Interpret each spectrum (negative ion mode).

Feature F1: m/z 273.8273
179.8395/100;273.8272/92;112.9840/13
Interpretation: Likely inorganic or metal-containing ion. This scan alone may not settle the call. RT 1990 s. Energy setting: 21.5.

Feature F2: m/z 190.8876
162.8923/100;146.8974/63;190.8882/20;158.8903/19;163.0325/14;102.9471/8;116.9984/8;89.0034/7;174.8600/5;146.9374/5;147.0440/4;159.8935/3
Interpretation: Likely inorganic or metal-containing ion. The spectrum may be mixed. RT 1994 s. Energy setting: 21.5.

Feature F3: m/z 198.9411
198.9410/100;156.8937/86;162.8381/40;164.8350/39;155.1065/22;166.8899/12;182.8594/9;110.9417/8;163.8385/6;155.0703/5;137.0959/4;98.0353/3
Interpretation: Likely inorganic or metal-containing ion. The spectrum may be mixed. RT 1991 s. Energy setting: 21.5.

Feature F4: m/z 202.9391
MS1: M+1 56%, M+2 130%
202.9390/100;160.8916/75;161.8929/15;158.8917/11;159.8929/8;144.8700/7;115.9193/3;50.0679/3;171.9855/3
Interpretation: Likely inorganic or metal-containing ion. RT 1991 s. Energy setting: 21.5.

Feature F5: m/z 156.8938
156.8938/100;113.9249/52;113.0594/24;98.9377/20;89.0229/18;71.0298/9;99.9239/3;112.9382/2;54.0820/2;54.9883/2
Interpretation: Likely inorganic or metal-containing ion. The spectrum may be mixed. RT 1994 s. Energy setting: 21.5.

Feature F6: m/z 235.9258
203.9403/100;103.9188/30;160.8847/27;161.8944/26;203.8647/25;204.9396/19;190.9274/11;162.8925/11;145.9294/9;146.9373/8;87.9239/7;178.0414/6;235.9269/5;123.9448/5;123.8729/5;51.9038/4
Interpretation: Likely inorganic or metal-containing ion. RT 1990 s. Energy setting: 21.5.

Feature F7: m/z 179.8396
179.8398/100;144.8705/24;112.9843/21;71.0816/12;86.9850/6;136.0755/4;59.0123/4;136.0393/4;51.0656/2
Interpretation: Likely inorganic or metal-containing ion. RT 1994 s. Energy setting: 21.5.

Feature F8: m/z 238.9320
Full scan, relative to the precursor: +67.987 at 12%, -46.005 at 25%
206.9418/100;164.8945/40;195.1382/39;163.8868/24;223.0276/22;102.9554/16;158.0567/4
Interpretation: Likely inorganic or metal-containing ion. RT 1992 s. Energy setting: 21.5.

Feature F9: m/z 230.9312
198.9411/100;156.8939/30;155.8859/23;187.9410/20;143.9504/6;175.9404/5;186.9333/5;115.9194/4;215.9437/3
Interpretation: Likely inorganic or metal-containing ion. RT 1990 s. Energy setting: 21.5.

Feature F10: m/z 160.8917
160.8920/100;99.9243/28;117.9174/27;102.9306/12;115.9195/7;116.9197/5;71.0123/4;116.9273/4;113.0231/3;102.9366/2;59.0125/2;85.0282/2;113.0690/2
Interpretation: Likely inorganic or metal-containing ion. The spectrum may be mixed. RT 1996 s. Energy setting: 21.5.

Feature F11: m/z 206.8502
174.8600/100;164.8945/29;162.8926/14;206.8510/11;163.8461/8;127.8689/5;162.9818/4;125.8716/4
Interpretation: Likely inorganic or metal-containing ion. The spectrum may be mixed. RT 1992 s. Energy setting: 21.5.

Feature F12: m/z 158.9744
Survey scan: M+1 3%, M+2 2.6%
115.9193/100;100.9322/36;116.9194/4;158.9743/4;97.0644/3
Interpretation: Likely inorganic or metal-containing ion. RT 1996 s. Energy setting: 21.5.

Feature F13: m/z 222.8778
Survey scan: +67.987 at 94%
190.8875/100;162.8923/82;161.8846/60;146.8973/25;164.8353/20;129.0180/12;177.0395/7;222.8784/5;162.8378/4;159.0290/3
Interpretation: Likely inorganic or metal-containing ion. RT 1991 s. Energy setting: 21.5.

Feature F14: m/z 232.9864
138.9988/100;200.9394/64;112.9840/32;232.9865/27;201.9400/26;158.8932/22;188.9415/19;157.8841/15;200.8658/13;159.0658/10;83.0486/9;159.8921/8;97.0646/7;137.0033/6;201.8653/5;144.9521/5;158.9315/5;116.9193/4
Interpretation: Likely inorganic or metal-containing ion. The spectrum may be mixed. RT 1990 s. Energy setting: 21.5.

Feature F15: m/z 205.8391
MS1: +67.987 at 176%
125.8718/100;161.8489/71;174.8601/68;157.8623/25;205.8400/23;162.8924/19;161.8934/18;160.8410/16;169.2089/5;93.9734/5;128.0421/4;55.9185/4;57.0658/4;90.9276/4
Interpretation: Likely inorganic or metal-containing ion. RT 1995 s. Energy setting: 21.5.

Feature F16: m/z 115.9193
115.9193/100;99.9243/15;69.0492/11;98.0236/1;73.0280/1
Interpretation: Likely inorganic or metal-containing ion. This scan alone may not settle the call. RT 1991 s. Energy setting: 21.5.

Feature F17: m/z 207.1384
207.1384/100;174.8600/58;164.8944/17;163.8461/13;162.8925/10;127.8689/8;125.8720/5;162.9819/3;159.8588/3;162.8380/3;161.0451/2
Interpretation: Likely inorganic or metal-containing ion. The spectrum may be mixed. RT 1993 s. Energy setting: 21.5.

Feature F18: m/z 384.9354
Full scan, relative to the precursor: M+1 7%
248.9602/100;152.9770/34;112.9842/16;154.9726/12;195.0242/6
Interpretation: Likely inorganic or metal-containing ion. RT 1993 s. Energy setting: 21.5.

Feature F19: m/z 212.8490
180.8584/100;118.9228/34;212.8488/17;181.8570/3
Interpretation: Likely inorganic or metal-containing ion. RT 1993 s. Energy setting: 21.5.

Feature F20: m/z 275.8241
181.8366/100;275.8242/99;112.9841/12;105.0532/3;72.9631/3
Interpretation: Likely inorganic or metal-containing ion. This scan alone may not settle the call. RT 1993 s. Energy setting: 21.5.

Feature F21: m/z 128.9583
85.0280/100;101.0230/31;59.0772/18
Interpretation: Likely inorganic or metal-containing ion. This scan alone may not settle the call. The spectrum may be mixed. RT 1995 s. Energy setting: 21.5.

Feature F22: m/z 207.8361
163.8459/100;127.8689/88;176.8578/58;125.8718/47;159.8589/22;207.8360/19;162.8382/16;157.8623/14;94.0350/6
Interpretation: Likely inorganic or metal-containing ion. The spectrum may be mixed. RT 1992 s. Energy setting: 21.5.

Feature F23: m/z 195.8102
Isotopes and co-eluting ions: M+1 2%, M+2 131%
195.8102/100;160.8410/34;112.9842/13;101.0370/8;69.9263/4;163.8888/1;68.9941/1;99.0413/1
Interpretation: Likely inorganic or metal-containing ion. RT 1994 s. Energy setting: 21.5.

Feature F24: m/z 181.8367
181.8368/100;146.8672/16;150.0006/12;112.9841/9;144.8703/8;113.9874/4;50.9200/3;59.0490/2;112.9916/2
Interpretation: Likely inorganic or metal-containing ion. RT 1992 s. Energy setting: 21.5.

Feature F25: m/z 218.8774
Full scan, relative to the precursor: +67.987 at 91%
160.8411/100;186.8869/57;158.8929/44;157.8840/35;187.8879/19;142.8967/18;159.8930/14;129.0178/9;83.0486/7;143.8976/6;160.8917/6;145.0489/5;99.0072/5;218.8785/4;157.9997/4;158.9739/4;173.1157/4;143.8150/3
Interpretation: Likely inorganic or metal-containing ion. RT 1992 s. Energy setting: 21.5.

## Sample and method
Organism: Solanum lycopersicum
Mass spectrometer: Thermo Q Exactive Plus Orbitrap
Treatment: hypoxia (48 h waterlogging)
Material: roots
Extract: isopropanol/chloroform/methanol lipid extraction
Method: C30 reversed phase, negative mode
Strain: Moneymaker
Sample: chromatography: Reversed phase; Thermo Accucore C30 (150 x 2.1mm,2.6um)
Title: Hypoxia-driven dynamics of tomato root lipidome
